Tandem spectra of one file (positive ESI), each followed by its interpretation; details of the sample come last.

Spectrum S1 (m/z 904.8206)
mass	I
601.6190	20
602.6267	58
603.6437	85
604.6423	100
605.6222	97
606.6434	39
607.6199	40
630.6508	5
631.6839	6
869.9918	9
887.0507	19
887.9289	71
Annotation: Best ion formula, uncertain: C57H108NO6+. The selected precursor is its M+2 isotope peak. RT = 28.4 min

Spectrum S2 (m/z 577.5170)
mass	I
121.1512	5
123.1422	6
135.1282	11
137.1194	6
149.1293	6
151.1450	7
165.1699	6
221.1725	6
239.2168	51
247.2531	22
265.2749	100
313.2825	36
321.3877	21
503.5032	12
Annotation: Ion formula C37H69O4+; adduct and structure open. This scan alone may not settle the call. RT = 28.4 min

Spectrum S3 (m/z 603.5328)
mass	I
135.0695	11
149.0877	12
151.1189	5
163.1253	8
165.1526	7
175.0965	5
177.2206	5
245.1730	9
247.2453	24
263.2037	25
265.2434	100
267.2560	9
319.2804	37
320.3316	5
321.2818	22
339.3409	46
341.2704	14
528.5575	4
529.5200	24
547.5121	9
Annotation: Best ion formula, uncertain: C39H71O4+. RT = 28.4 min

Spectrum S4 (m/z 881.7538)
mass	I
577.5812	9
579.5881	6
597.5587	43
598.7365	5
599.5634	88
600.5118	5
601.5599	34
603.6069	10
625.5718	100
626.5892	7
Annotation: Ion formula C55H102NaO6+; adduct and structure open. This scan alone may not settle the call. RT = 28.4 min

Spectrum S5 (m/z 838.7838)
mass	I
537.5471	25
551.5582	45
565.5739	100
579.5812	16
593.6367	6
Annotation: Best ion formula, uncertain: C52H104NO6+. RT = 28.4 min

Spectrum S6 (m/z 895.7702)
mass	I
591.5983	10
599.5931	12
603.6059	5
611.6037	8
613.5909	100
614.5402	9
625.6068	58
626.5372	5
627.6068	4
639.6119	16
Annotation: Likely formula C56H104O6 ([M+Na]+, ion C56H104NaO6+). This scan alone may not settle the call. Estimated probability 0.92. RT = 28.5 min

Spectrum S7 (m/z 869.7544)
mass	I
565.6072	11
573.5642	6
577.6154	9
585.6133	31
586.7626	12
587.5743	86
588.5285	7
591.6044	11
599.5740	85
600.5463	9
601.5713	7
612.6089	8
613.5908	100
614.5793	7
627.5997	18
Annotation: Likely formula C54H102O6 ([M+Na]+, ion C54H102NaO6+). This scan alone may not settle the call. Estimated probability 0.88. RT = 28.5 min.
Peaks:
  591.6044 C40H79O2+

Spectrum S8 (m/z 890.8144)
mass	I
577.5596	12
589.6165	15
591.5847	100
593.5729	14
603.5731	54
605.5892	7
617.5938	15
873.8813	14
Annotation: Ion formula C56H108NO6+; adduct and structure open. This scan alone may not settle the call. RT = 28.6 min

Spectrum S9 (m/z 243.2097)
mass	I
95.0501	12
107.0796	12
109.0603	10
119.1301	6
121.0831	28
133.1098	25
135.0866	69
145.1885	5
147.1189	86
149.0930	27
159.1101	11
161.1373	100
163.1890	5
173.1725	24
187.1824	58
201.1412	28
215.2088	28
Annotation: Ion formula C18H27+; adduct and structure open. This scan alone may not settle the call. Much of the strong signal is not assigned to this ion. RT = 28.6 min

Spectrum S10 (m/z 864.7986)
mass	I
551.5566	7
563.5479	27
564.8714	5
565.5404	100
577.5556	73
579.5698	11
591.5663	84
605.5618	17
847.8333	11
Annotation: Best ion formula, uncertain: C54H106NO6+. Estimated probability 0.65. RT = 28.6 min.
Peaks:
  579.5698 C38H75O3+
  577.5556 C38H73O3+

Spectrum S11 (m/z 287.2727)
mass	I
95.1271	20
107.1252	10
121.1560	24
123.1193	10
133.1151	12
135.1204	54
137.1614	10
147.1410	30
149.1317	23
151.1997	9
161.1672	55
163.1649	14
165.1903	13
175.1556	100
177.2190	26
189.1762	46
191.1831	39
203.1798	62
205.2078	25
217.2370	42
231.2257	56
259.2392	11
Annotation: Ion formula C21H35+; adduct and structure open. This scan alone may not settle the call. Much of the strong signal is not assigned to this ion. RT = 28.6 min

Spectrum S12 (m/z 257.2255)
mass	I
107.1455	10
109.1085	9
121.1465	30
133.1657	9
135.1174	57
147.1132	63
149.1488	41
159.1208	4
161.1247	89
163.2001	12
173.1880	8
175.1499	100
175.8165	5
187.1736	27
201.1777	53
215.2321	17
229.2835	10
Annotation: Ion formula C19H29+; adduct and structure open. This scan alone may not settle the call. Much of the strong signal is not assigned to this ion. RT = 28.6 min

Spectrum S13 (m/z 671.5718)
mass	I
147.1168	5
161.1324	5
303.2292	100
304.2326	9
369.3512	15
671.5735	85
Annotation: A weak lead: CE 18:2, C45H76O2, [M+Na]+. Estimated probability 0.58. RT = 28.6 min.
Peaks:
  671.5735 C45H76NaO2+ (precursor)
  369.3512 C27H45+
  303.2292 C18H32NaO2+
  161.1324 C12H17+
  147.1168 C11H15+

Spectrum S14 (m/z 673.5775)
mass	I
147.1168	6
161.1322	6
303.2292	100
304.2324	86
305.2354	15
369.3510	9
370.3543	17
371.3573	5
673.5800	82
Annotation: Best ion formula, uncertain: C45H76NaO2+. The selected precursor is its M+2 isotope peak. RT = 28.6 min

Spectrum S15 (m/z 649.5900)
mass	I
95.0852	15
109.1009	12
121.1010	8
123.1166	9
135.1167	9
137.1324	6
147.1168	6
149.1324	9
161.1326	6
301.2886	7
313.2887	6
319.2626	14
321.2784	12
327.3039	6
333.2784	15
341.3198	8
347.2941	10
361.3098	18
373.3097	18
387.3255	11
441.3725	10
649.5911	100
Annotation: A weak lead: CE 18:2, C45H76O2, [M+H]+. Estimated probability 0.51. RT = 28.7 min.
Peaks:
  649.5911 C45H77O2+ (precursor)
  441.3725 C30H49O2+
  387.3255 C26H43O2+
  373.3097 C25H41O2+
  361.3098 C24H41O2+
  347.2941 C23H39O2+
  341.3198 C25H41+
  333.2784 C22H37O2+
  327.3039 C24H39+
  321.2784 C21H37O2+
  319.2626 C21H35O2+
  313.2887 C23H37+
  301.2886 C22H37+
  161.1326 C12H17+
  149.1324 C11H17+
  147.1168 C11H15+
  137.1324 C10H17+
  135.1167 C10H15+
  123.1166 C9H15+
  121.1010 C9H13+
  109.1009 C8H13+
  95.0852 C7H11+

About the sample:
Mass spectrometer: LTQ Velos ETD
Sample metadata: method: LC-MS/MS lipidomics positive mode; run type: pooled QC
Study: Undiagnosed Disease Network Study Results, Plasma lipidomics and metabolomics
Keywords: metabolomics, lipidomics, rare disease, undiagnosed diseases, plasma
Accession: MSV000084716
